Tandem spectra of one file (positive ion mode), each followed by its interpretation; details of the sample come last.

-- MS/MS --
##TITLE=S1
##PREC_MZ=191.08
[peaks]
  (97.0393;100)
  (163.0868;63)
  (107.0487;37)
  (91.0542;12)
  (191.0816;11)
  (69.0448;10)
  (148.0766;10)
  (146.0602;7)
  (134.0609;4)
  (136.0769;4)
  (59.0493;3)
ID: Low-mass fragments fit 107.0487 C7H7O+, 97.0393 C4H5N2O+, 91.0542 C7H7+, 69.0448 C3H5N2+. Retention time: 7.3 min.

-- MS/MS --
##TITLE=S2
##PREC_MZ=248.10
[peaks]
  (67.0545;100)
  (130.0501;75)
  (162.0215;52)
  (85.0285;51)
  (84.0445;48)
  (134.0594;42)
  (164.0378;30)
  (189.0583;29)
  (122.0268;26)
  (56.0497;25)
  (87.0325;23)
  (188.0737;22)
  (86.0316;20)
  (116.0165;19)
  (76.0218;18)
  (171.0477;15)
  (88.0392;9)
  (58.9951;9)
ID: Low-mass fragments fit 130.0501 C5H8NO3+, 88.0392 C3H6NO2+, 85.0285 C4H5O2+, 84.0445 C4H6NO+, 67.0545 C5H7+, 56.0497 C3H6N+. Possible markers: 84.0445 (glutamate or glutamine fragment). Retention time: 7.3 min.

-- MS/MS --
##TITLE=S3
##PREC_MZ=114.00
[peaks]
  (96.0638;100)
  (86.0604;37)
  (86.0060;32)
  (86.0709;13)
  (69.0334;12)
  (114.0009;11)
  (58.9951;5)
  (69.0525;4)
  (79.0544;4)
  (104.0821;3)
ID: Unknown. Retention time: 7.4 min.

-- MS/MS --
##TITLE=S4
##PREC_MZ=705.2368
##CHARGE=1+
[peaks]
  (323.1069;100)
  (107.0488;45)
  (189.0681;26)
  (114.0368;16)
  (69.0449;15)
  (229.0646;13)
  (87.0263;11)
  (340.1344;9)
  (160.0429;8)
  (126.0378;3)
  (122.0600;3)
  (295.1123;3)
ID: Low-mass fragments fit 107.0488 C7H7O+, 69.0449 C3H5N2+. Retention time: 7.4 min.

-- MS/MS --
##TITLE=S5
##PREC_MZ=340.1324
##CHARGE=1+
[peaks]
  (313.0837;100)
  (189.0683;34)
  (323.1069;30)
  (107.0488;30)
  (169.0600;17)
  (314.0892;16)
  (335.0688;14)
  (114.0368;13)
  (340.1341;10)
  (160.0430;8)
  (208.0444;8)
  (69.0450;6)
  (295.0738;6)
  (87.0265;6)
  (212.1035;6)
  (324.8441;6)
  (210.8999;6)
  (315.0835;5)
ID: Low-mass fragments fit 107.0488 C7H7O+, 69.0450 C3H5N2+. Retention time: 7.4 min.

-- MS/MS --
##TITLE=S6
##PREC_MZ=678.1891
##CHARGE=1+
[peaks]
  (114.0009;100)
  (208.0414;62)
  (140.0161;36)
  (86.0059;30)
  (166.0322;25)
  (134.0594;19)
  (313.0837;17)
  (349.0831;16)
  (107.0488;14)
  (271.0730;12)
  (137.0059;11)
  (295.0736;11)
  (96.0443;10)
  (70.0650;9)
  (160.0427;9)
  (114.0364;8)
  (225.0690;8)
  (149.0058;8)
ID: Low-mass fragments fit 107.0488 C7H7O+, 96.0443 C5H6NO+, 70.0650 C4H8N+. Retention time: 7.5 min.

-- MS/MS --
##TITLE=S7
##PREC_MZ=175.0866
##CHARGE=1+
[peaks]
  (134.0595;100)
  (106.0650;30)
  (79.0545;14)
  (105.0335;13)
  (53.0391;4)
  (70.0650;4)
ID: Low-mass fragments fit 106.0650 C7H8N+, 79.0545 C6H7+. Retention time: 8.0 min.

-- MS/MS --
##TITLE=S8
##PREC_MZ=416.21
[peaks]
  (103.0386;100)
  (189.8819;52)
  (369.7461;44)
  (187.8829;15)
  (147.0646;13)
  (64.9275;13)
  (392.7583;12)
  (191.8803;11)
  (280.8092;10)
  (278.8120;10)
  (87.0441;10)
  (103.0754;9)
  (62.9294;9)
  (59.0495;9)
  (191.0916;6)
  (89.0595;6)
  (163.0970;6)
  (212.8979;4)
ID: Low-mass fragments fit 103.0754 C5H11O2+, 103.0386 C4H7O3+, 89.0595 C4H9O2+, 87.0441 C4H7O2+, 59.0495 C3H7O+. Retention time: 8.3 min.

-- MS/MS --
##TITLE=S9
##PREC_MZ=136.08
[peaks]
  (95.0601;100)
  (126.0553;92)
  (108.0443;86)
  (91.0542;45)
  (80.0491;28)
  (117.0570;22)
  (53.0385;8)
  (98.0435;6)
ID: No confident match or formula. Retention time: 8.4 min.

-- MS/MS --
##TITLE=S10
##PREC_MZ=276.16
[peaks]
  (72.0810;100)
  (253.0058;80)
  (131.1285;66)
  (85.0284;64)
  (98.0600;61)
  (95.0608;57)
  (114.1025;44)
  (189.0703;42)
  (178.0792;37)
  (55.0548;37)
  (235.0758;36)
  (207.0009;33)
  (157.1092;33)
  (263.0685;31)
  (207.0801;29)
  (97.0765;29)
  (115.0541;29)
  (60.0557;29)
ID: Low-mass fragments fit 115.0541 C9H7+, 114.1025 C5H12N3+, 98.0600 C5H8NO+, 97.0765 C5H9N2+, 95.0608 C5H7N2+, 85.0284 C4H5O2+, 72.0810 C4H10N+, 55.0548 C4H7+. Retention time: 8.6 min.

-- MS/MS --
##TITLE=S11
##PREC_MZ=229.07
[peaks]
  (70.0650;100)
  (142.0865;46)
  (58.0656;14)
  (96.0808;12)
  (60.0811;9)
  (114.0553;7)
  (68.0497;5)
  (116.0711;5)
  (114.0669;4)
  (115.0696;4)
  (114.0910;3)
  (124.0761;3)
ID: Low-mass fragments fit 70.0650 C4H8N+, 58.0656 C3H8N+. Possible markers: 70.0650 (proline immonium). Retention time: 8.9 min.

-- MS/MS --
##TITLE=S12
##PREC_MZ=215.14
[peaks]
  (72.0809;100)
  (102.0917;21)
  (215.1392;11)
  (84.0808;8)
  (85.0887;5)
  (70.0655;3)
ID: Low-mass fragments fit 102.0917 C5H12NO+, 84.0808 C5H10N+, 72.0809 C4H10N+. Retention time: 9.0 min.

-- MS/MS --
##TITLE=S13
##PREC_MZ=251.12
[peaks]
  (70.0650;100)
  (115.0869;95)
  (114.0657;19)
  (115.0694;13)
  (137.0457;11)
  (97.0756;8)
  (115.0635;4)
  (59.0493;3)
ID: Low-mass fragments fit 115.0869 C5H11N2O+, 97.0756 C5H9N2+, 70.0650 C4H8N+. Possible markers: 70.0650 (proline immonium). Retention time: 9.5 min.

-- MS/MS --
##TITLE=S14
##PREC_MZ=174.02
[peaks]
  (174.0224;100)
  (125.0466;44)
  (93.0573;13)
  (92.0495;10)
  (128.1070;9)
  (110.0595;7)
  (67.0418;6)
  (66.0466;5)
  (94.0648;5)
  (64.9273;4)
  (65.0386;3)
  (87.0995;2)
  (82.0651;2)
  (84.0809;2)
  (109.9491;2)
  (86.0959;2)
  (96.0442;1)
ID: Low-mass fragments fit 94.0648 C6H8N+, 65.0386 C5H5+. Retention time: 9.5 min.

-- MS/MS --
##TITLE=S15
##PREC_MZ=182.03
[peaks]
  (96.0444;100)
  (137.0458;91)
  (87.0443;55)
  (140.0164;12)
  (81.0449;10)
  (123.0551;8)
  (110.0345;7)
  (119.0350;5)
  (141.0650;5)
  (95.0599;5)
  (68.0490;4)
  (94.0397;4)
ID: Low-mass fragments fit 110.0345 C4H4N3O+. Retention time: 9.6 min.

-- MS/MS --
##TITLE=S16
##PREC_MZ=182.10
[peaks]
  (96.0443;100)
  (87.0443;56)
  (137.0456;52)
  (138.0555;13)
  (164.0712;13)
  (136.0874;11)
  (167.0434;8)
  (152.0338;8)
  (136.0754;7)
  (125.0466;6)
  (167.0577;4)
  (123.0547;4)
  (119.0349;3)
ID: Not annotated. Retention time: 9.8 min.

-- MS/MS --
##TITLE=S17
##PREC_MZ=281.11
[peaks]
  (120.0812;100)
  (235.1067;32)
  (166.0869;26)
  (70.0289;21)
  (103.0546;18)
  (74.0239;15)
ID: Low-mass fragments fit 120.0812 C8H10N+, 103.0546 C8H7+, 74.0239 C2H4NO2+, 70.0289 C3H4NO+. Possible markers: 120.0812 (phenylalanine immonium). Retention time: 9.9 min.

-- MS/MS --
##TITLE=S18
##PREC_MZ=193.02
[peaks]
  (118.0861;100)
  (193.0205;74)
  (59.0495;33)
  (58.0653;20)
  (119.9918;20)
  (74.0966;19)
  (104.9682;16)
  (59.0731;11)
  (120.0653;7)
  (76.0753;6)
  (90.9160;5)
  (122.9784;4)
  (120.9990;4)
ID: No annotation. Retention time: 9.9 min.

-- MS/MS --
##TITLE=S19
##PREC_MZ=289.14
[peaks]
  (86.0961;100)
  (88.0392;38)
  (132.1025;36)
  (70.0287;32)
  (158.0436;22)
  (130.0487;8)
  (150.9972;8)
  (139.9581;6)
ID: Low-mass fragments fit 88.0392 C3H6NO2+, 86.0961 C5H12N+, 70.0287 C3H4NO+. Possible markers: 86.0961 (leucine or isoleucine immonium). Retention time: 10.1 min.

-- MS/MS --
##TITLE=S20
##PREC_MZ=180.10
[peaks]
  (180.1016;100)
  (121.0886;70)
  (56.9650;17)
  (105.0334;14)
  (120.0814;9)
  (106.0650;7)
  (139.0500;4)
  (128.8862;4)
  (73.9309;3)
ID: Low-mass fragments fit 106.0650 C7H8N+. Retention time: 10.2 min.

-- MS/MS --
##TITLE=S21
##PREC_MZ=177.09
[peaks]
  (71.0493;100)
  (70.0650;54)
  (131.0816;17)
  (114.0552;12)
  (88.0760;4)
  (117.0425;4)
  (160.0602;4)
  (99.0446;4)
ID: Low-mass fragments fit 71.0493 C4H7O+, 70.0650 C4H8N+. Possible markers: 70.0650 (proline immonium). Retention time: 10.3 min.

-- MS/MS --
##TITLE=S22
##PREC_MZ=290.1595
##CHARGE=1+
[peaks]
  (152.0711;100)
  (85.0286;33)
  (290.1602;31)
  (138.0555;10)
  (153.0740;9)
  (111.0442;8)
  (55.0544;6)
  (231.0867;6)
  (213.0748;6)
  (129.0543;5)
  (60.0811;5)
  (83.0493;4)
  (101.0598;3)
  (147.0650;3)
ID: Low-mass fragments fit 129.0543 C6H9O3+, 111.0442 C6H7O2+, 85.0286 C4H5O2+, 60.0811 C3H10N+, 55.0544 C4H7+. Possible markers: 85.0286 (the acylcarnitine marker). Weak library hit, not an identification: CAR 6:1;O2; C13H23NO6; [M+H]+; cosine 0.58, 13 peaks. Retention time: 10.4 min.

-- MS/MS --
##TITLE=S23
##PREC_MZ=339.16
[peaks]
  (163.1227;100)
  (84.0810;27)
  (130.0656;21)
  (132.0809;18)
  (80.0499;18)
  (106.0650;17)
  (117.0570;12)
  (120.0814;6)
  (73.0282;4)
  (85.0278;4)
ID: Low-mass fragments fit 132.0809 C9H10N+, 130.0656 C9H8N+, 106.0650 C7H8N+, 84.0810 C5H10N+, 80.0499 C5H6N+. Possible markers: 130.0656 (indole methylene), 84.0810 (lysine or pipecolate immonium). Retention time: 10.4 min.

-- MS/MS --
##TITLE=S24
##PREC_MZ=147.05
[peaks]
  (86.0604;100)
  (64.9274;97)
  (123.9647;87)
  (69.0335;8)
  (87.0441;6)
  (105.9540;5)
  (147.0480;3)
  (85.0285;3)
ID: No annotation. Retention time: 10.5 min.

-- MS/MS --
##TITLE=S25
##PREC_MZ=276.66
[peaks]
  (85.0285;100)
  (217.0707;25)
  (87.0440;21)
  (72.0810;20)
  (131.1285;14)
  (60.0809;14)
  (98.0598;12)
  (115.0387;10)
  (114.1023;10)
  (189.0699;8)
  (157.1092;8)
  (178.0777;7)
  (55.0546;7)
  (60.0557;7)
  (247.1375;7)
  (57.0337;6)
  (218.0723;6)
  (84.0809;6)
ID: Low-mass fragments fit 72.0810 C4H10N+, 60.0809 C3H10N+, 57.0337 C3H5O+, 55.0546 C4H7+. Retention time: 10.5 min.

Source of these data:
Source: Homo sapiens
MS platform: Q Exactive
Run details: smoking: ExSmoker; extract: chloroform/methanol/water (1:3:1); clinical group: resistant hypertension patients; material: urine; method: pHILIC, Q Exactive, positive mode MS/MS
Study: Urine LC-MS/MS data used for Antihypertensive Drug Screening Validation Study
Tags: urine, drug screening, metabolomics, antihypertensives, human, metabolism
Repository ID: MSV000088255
